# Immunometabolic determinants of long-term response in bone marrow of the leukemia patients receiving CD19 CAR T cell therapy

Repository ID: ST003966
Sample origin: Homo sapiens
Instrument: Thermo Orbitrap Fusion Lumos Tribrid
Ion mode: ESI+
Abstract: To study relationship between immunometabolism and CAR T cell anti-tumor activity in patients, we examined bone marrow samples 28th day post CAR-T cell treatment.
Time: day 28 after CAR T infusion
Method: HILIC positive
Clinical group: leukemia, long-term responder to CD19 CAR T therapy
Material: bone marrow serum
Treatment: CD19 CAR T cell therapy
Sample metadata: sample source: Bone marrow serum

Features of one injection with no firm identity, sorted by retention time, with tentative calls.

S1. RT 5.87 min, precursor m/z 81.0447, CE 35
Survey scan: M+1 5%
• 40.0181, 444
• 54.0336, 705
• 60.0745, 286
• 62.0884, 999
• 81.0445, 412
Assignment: Tentative composition C4H5N2+. May be an in-source fragment.

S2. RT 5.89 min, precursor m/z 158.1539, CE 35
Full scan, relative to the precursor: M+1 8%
• 41.0384, 50 (C3H5+)
• 46.0285, 21
• 57.0696, 145 (C4H9+)
• 58.0649, 999 (C3H8N+)
• 67.0540, 37
• 81.0695, 67 (C6H9+ (loss of C3H11NO))
• 85.0645, 110 (C5H9O+ (loss of C4H11N))
• 102.0909, 31
• 123.1165, 26
• 158.1535, 325 (C9H20NO+ precursor)
Assignment: Likely 2,2,6,6-Tetramethyl-4-piperidinol, CC1(C)CC(O)CC(C)(C)N1 (C9H19NO, [M+H]+).
Possible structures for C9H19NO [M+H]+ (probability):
- 2,2,6,6-Tetramethyl-4-piperidinol, CC1(C)CC(O)CC(C)(C)N1: 75%
- something else: 25%

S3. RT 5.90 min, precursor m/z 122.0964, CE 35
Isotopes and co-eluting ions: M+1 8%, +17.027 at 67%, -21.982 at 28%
• 79.0539, 224 (C6H7+ (loss of C2H5N))
• 81.0444, 83
• 107.0725, 82 (C7H9N+•)
• 122.0960, 999 (C8H12N+ precursor)
Assignment: Ion C8H12N+, likely [M+H]+ of C8H11N; structure open.
Possible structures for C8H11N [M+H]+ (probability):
- 2,5-Xylidine, Cc1ccc(C)c(N)c1: 31%
- 2,4-Dimethylaniline, Cc1ccc(N)c(C)c1: 13%
- 2,3-Xylidine, Cc1cccc(N)c1C: 11%
- 2,4,6-Trimethylpyridine, Cc1cc(C)nc(C)c1: 8%
- something else: 37%

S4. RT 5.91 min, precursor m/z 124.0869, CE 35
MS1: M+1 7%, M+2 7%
• 42.0336, 999 (C2H4N+ (loss of C4H6N2))
• 62.0057, 32
• 66.0336, 21
• 83.0600, 200 (C4H7N2+ (loss of C2H3N))
• 124.0865, 584 (C6H10N3+ precursor)
Assignment: Ion C6H10N3+, likely [M+H]+ of C6H9N3; structure open.
Possible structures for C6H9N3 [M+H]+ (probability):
- 2,4,6-trimethyl-1,3,5-triazine, Cc1nc(C)nc(C)n1: 16%
- something else: 84%

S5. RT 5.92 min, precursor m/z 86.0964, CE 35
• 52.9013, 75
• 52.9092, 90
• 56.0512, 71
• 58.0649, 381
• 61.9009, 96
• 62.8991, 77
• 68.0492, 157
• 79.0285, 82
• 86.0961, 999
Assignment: Ion formula C5H12N+; adduct and structure open. May be an in-source fragment.

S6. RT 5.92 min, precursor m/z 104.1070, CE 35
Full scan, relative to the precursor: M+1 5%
• 42.0336, 187 (C2H4N+ (loss of C3H10O))
• 44.0493, 204 (C2H6N+ (loss of C3H8O))
• 45.0333, 459 (C2H5O+ (loss of C3H9N))
• 45.0526, 135
• 45.0571, 82
• 46.0366, 281
• 46.0605, 35
• 58.0648, 236 (C3H8N+ (loss of C2H6O))
• 59.0620, 45
• 59.0682, 285
• 59.0729, 39
• 60.0805, 694 (C3H10N+ (loss of C2H4O))
• 61.0839, 999
• 104.1067, 44 (C5H14NO+ precursor)
Assignment: Ion formula C5H14NO+; adduct and structure open. May be an in-source fragment.

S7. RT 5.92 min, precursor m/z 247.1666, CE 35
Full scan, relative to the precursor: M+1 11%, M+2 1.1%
• 46.0548, 52
• 48.9930, 58
• 70.0130, 49
• 108.0634, 52
• 124.0865, 999 (C6H10N3+)
• 125.0837, 148
• 125.0899, 710
• 174.1208, 60
• 196.9963, 49
Assignment: Ion formula C12H19N6+; adduct and structure open. A better scan would help confirm this.

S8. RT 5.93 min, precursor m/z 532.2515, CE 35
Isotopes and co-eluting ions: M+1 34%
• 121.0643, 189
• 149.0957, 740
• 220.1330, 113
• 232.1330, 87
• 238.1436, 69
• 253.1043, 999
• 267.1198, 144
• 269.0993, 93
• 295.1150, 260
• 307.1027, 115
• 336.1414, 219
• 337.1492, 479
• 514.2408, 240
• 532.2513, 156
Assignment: Ranked ion formulas (unconfirmed): C26H39NNaO9+ (score 0.71, explains 96%). Top candidate: [M+Na]+ of C26H39NO9. If C26H39NNaO9+: fragments: 514.2408 C26H37NNaO8+, 336.1414 C15H23NNaO6+, 295.1150 C13H20NaO6+, 269.0993 C11H18NaO6+, 267.1198 C12H20NaO5+, 253.1043 C11H18NaO5+, 238.1436 C13H20NO3+, 232.1330 C14H18NO2+, 220.1330 C13H18NO2+, 149.0957 C10H13O+, 121.0643 C8H9O+.

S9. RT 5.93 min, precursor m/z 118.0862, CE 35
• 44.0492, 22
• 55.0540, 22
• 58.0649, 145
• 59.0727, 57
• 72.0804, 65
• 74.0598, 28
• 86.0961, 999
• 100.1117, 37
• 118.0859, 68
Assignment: Ion formula C5H12NO2+; adduct and structure open. The spectrum may be mixed.

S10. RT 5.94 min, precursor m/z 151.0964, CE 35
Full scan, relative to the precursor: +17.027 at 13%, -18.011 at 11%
• 42.0337, 88
• 45.0333, 999 (C2H5O+)
• 52.8983, 56
• 89.0594, 95 (C4H9O2+ (loss of C2H6O2))
• 102.1019, 44
• 107.0487, 86
Assignment: Likely Triethylene glycol, OCCOCCOCCO (C6H14O4, [M+H]+). Class: Organooxygen compounds.
Possible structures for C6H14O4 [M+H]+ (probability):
- Triethylene glycol, OCCOCCOCCO: 77%
- something else: 23%

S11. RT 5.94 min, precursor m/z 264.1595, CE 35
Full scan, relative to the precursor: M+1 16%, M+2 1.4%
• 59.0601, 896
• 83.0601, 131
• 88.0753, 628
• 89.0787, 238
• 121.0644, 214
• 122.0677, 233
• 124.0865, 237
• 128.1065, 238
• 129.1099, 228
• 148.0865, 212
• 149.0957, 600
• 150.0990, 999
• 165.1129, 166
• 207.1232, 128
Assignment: Tentative composition C15H22NO3+. Much of the strong signal is not assigned to this ion.

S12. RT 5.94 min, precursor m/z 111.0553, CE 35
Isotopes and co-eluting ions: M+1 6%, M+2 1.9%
• 42.0337, 42 (C2H4N+ (loss of C3H3NO))
• 54.0337, 27
• 55.0415, 34
• 56.0492, 77 (C3H6N+ (loss of C2HNO))
• 56.0507, 23
• 68.0492, 48 (C4H6N+ (loss of HNCO))
• 70.0650, 31
• 81.0444, 158 (C4H5N2+ (loss of CH2O))
• 82.0522, 999
• 83.0600, 495 (C4H7N2+ (loss of CO))
• 111.0549, 487 (C5H7N2O+ precursor)
Assignment: Tentatively Imidazole-4-acetaldehyde, O=CCc1c[nH]cn1 (C5H6N2O, [M+H]+).
Possible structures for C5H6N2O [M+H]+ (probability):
- Imidazole-4-acetaldehyde, O=CCc1c[nH]cn1: 61%
- something else: 39%

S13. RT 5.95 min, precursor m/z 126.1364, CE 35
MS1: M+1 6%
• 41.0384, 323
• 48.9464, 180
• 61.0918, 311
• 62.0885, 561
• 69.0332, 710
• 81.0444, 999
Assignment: Not annotated.

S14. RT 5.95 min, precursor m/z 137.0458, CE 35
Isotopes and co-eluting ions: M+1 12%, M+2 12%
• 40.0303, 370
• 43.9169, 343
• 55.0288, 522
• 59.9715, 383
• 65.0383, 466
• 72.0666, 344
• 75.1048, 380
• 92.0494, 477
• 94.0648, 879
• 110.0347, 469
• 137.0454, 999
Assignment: Tentative composition C5H5N4O+.

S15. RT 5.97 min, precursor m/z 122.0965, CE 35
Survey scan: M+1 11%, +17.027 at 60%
• 53.0384, 78 (C4H5+ (loss of C4H7N))
• 61.9840, 49
• 79.0539, 204 (C6H7+ (loss of C2H5N))
• 81.0444, 105
• 106.0649, 58 (C7H8N+ (loss of CH4))
• 122.0960, 999 (C8H12N+ precursor)
Assignment: Ion C8H12N+, likely [M+H]+ of C8H11N; structure open.
Possible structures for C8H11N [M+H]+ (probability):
- 2,4,6-Trimethylpyridine, Cc1cc(C)nc(C)c1: 35%
- 6-methylcyclohepta-2,4-dien-1-imine, CC1C=CC=CC(=N)C1: 5%
- 2,5-Xylidine, Cc1ccc(C)c(N)c1: 5%
- something else: 55%
